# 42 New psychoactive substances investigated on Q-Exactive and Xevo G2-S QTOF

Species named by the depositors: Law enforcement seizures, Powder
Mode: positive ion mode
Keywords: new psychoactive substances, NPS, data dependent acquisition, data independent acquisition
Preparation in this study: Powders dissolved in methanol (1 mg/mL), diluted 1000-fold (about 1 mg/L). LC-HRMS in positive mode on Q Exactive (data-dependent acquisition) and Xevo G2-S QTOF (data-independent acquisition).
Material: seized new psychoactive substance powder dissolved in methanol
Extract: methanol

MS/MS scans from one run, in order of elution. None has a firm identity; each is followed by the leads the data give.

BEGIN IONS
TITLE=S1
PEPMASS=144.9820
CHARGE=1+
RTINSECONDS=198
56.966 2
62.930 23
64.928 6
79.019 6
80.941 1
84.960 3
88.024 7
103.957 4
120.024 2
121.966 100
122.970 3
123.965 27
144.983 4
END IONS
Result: Reads as inorganic or metal-containing ion. (p = 0.80)

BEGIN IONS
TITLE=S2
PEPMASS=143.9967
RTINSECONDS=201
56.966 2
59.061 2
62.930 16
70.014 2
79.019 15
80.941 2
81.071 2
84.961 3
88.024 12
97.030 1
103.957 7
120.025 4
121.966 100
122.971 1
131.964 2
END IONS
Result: Reads as inorganic or metal-containing ion. (p = 0.80)

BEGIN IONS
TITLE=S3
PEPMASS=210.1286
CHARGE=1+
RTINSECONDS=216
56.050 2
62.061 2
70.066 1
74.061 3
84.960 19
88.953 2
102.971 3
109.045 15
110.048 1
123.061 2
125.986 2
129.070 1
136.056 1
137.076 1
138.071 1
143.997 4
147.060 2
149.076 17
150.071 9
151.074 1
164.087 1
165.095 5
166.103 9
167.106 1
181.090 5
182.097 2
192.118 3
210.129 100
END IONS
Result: Tentative composition C12H17FNO+. The call may need more than this one scan. (p = 0.60).
Peak assignments: 56.050 C3H6N+ (C9H11FO lost); 62.061 C2H8NO+ (C10H9F lost); 70.066 C4H8N+ (C8H9FO lost); 74.061 C3H8NO+ (C9H9F lost); 109.045 C7H6F+ (C5H11NO lost); 123.061 C8H8F+ (C4H9NO lost); 129.070 C10H9+ (C2H8FNO lost); 136.056 C8H7FN+ (C4H10O lost); 137.076 C9H10F+ (C3H7NO lost); 138.071 C8H9FN+ (C4H8O lost); 147.060 C10H8F+ (C2H9NO lost); 149.076 C10H10F+ (C2H7NO lost); 150.071 C9H9FN+ (C3H8O lost); 164.087 C10H11FN+ (C2H6O lost); 166.103 C10H13FN+ (C2H4O lost); 182.097 C10H13FNO+ (C2H4 lost); 192.118 C12H15FN+ (H2O lost); 210.129 precursor
Ranked candidates for C12H16FNO [M+H]+: 0.10 [(3S,4R)-4-(4-fluorophenyl)piperidin-3-yl]methanol, OCC1CNCCC1c1ccc(F)cc1; 0.90 other

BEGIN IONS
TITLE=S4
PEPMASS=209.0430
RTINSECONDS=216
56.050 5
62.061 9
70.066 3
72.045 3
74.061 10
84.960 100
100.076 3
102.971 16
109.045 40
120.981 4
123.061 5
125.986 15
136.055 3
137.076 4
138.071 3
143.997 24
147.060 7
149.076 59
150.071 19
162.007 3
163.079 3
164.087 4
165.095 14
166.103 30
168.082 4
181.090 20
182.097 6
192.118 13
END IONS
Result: Small ions: 74.061 C3H8NO+, 62.061 C2H8NO+.

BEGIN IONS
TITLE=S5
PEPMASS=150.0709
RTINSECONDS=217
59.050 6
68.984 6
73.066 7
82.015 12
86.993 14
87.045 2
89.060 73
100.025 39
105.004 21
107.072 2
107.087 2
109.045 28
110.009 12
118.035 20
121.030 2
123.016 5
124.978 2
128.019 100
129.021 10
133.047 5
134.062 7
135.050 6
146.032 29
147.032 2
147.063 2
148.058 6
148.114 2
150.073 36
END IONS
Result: Small ions: 89.060 C4H9O2+, 73.066 C4H9O+, 59.050 C3H7O+.

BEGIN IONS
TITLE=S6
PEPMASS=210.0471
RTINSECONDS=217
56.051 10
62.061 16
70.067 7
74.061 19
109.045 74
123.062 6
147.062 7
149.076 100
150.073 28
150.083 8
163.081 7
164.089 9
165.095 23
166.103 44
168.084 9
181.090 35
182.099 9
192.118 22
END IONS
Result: Not annotated.

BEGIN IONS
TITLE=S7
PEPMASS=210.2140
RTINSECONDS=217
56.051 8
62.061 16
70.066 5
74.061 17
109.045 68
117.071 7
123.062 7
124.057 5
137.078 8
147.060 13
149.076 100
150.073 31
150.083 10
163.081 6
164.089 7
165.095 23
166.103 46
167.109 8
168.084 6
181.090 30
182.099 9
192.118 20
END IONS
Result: No confident match or formula.

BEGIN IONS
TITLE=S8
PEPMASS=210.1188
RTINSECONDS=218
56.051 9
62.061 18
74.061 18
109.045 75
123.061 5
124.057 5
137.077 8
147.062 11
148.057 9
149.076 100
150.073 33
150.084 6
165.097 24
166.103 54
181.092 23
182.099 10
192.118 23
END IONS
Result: Losses from the precursor: CH3NO to 165.097.

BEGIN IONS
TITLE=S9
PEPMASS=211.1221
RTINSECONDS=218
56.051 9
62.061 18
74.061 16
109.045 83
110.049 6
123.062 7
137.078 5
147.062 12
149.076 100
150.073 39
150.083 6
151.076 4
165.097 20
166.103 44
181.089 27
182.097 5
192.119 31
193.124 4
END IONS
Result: Losses from the precursor: CH3NO to 166.103. Small ions: 74.061 C3H8NO+, 62.061 C2H8NO+, 56.051 C3H6N+.

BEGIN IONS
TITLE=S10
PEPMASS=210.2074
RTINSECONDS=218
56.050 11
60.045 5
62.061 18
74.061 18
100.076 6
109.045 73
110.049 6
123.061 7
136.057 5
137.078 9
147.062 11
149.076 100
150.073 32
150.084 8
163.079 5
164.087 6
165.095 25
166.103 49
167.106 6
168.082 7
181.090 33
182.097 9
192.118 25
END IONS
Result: Unknown.

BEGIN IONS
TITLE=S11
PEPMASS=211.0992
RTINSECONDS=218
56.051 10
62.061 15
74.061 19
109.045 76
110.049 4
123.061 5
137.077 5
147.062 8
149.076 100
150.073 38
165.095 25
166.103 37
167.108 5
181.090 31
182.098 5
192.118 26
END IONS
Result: Losses from the precursor: CH2O to 181.090, CH2O2 to 165.095. Small ions: 56.051 C3H6N+.

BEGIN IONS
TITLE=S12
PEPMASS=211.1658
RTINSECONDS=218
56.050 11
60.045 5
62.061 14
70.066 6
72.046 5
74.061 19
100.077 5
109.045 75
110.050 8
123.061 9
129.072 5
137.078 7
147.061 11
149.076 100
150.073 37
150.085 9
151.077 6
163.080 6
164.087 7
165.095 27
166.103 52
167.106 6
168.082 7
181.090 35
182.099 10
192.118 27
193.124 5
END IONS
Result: Small ions: 62.061 C2H8NO+.

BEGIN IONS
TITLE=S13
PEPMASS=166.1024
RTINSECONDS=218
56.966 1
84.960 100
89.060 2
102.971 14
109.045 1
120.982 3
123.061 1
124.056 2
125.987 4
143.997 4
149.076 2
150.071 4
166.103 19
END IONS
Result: Reads as calcium adduct ion (CaC9H18+). (p = 0.55)

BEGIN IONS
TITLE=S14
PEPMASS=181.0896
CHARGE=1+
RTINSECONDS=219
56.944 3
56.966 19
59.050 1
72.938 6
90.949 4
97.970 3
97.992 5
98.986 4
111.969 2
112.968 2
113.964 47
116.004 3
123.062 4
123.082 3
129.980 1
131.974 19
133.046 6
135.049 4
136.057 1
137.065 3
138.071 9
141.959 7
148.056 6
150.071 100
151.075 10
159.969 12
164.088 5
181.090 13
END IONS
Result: Reads as calcium adduct ion (CaC9H17O+). (p = 0.56)

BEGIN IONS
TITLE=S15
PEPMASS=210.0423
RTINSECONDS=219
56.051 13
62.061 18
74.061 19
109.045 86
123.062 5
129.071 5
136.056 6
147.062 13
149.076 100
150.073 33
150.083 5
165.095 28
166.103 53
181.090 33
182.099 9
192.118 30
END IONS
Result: Small ions: 74.061 C3H8NO+, 56.051 C3H6N+.
